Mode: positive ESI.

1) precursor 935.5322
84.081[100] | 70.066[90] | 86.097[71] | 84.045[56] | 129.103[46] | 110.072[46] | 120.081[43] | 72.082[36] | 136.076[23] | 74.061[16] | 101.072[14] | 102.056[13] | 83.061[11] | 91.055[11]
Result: Small ions: 136.076 C8H10NO+, 129.103 C6H13N2O+, 120.081 C8H10N+, 110.072 C5H8N3+, 102.056 C4H8NO2+, 101.072 C4H9N2O+, 91.055 C7H7+, 86.097 C5H12N+, 84.081 C5H10N+, 84.045 C4H6NO+, 83.061 C4H7N2+, 74.061 C3H8NO+, 72.082 C4H10N+, 70.066 C4H8N+. Possible markers: 136.076 (tyrosine immonium), 120.081 (phenylalanine immonium), 110.072 (histidine immonium). No formula scored well. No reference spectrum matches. Observed at 2.5 min.

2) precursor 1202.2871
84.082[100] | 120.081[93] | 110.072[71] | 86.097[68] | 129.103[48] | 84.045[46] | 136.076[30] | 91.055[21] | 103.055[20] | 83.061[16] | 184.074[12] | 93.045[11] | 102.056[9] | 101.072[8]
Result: Small ions: 136.076 C8H10NO+, 129.103 C6H13N2O+, 120.081 C8H10N+, 110.072 C5H8N3+, 103.055 C8H7+, 102.056 C4H8NO2+, 101.072 C4H9N2O+, 93.045 C5H5N2+, 91.055 C7H7+, 86.097 C5H12N+, 84.082 C5H10N+, 84.045 C4H6NO+, 83.061 C4H7N2+. Possible markers: 136.076 (tyrosine immonium), 120.081 (phenylalanine immonium), 110.072 (histidine immonium). No formula scored well. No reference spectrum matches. Observed at 2.5 min.

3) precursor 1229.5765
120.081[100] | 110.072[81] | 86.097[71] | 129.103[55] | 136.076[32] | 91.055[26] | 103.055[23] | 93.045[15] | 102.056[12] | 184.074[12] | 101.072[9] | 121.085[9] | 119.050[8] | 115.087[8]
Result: Small ions: 136.076 C8H10NO+, 129.103 C6H13N2O+, 120.081 C8H10N+, 115.087 C5H11N2O+, 110.072 C5H8N3+, 103.055 C8H7+, 102.056 C4H8NO2+, 101.072 C4H9N2O+, 93.045 C5H5N2+, 91.055 C7H7+, 86.097 C5H12N+. Possible markers: 136.076 (tyrosine immonium), 120.081 (phenylalanine immonium), 110.072 (histidine immonium). No formula scored well. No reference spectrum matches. Observed at 2.5 min.

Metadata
Acquired on: Q Exactive Plus
Method: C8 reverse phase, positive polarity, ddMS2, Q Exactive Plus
Run type: blank
Title: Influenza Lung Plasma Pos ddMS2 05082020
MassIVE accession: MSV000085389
